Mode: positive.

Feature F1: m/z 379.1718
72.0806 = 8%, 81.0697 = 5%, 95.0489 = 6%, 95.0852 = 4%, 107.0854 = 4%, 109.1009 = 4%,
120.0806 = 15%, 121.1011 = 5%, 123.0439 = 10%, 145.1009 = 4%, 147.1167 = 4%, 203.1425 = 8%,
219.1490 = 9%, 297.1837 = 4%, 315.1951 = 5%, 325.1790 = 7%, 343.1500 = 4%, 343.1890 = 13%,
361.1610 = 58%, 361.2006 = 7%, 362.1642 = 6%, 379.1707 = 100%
Neutral losses: H2O to 361.1610. By mass alone: 147.1167 C11H15+, 145.1009 C11H13+, 123.0439 C7H7O2+, 121.1011 C9H13+, 120.0806 C8H10N+, 109.1009 C8H13+, 107.0854 C8H11+, 95.0852 C7H11+, 95.0489 C6H7O+, 81.0697 C6H9+, 72.0806 C4H10N+. Commonly read as 120.0806 (phenylalanine immonium), though other structures fit. Eluted at 212 s.

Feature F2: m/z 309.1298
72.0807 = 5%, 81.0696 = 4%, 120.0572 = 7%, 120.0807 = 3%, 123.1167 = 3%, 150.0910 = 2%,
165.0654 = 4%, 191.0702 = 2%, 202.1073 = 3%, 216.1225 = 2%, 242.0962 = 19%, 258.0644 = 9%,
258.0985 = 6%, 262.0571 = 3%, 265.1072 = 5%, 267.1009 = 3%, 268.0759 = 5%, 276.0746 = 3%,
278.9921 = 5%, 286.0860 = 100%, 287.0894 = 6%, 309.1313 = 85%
Ion formula probably C14H22NaO6+. Another ion of the same compound would help confirm this. Much of the strong signal is not assigned to this ion. Eluted at 212 s.

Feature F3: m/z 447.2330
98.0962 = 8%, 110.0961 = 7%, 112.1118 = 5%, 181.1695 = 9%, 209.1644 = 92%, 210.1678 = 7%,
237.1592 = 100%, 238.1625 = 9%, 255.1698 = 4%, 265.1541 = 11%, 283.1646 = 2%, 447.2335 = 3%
By mass alone: 110.0961 C7H12N+, 98.0962 C6H12N+. Candidate ion formulas, none certain: C20H35N2O9+ (score 0.23, explains 85%). Eluted at 213 s.

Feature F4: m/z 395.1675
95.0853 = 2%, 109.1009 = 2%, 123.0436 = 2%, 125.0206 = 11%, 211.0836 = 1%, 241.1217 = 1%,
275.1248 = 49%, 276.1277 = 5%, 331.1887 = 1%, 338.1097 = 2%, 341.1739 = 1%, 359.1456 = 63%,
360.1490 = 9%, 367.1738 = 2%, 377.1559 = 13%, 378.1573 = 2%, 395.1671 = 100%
Ion C18H28NaO8+, likely [M+Na]+ of C18H28O8; structure open. Estimated probability 0.82. Eluted at 215 s.
Peak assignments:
395.1671: C18H28NaO8+ precursor
377.1559: C18H26NaO7+ (loss of H2O)
275.1248: C14H20NaO4+
125.0206: C4H6NaO3+

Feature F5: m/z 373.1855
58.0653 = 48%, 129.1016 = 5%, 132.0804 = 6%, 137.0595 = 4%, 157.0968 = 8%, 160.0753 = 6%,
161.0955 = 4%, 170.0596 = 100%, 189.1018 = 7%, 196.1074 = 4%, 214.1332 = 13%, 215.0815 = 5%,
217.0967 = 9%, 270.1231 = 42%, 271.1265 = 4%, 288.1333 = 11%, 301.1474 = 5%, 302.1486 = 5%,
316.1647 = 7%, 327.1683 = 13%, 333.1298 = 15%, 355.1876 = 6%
Ion formula probably C18H29O8+. Another ion of the same compound would help confirm this. Much of the strong signal is not assigned to this ion. Eluted at 216 s.

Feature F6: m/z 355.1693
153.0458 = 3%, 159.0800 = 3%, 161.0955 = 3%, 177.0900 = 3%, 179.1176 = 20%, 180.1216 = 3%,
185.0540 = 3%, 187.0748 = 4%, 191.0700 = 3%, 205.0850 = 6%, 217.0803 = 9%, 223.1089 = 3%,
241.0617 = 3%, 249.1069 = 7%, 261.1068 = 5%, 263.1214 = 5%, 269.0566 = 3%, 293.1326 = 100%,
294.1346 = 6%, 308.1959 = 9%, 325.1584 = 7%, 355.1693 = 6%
Ion formula probably C12H24N6NaO5+. Estimated probability 0.58. Eluted at 217 s.
Peak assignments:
355.1693: C12H24N6NaO5+ precursor
325.1584: C11H22N6NaO4+ (loss of CH2O)
293.1326: C10H18N6NaO3+ (loss of C2H6O2)
263.1214: C9H16N6NaO2+ (loss of C3H8O3)
249.1069: C8H14N6NaO2+
179.1176: C10H15N2O+
Possible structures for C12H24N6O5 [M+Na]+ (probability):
COCN(COC)c1nc(NCO)nc(N(COC)COC)n1 (18%)
COCNc1nc(N(CO)COC)nc(N(COC)COC)n1 (17%)
not listed (65%)

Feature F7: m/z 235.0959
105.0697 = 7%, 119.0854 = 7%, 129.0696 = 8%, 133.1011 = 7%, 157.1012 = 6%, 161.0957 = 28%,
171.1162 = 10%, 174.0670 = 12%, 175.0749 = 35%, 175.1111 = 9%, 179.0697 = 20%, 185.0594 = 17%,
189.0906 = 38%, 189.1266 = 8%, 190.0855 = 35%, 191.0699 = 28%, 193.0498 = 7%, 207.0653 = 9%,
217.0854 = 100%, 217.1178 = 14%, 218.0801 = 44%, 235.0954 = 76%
Ion C13H15O4+, likely [M+H]+ of C13H14O4; structure open. Estimated probability 0.80. Eluted at 217 s.
Peak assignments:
235.0954: C13H15O4+ precursor
217.0854: C13H13O3+ (loss of H2O)
207.0653: C11H11O4+ (loss of C2H4)
193.0498: C10H9O4+ (loss of C3H6)
191.0699: C11H11O3+ (loss of C2H4O)
189.0906: C12H13O2+ (loss of CH2O2)
185.0594: C12H9O2+ (loss of CH6O2)
179.0697: C10H11O3+ (loss of C3H4O)
175.0749: C11H11O2+ (loss of C2H4O2)
174.0670: C11H10O2+•
161.0957: C11H13O+ (loss of C2H2O3)
157.1012: C12H13+ (loss of CH2O4)
133.1011: C10H13+
129.0696: C10H9+
119.0854: C9H11+
105.0697: C8H9+

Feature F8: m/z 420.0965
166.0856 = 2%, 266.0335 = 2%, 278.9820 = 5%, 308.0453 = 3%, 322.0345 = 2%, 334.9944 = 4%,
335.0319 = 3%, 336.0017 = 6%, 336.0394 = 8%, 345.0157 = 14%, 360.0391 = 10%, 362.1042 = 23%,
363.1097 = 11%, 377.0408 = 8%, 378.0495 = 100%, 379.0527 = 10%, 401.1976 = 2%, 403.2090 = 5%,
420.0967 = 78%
Likely iron adduct ion: FeC18H24N2O6+. Estimated probability 0.83. Eluted at 218 s.

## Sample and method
Source: Alternaria
Instrument: Q Exactive
Time: 3 weeks
Material: fungal culture extract
Extract: ethyl acetate
Method: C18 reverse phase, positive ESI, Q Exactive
Dataset: Chemical and Genetic Fungal Diversity
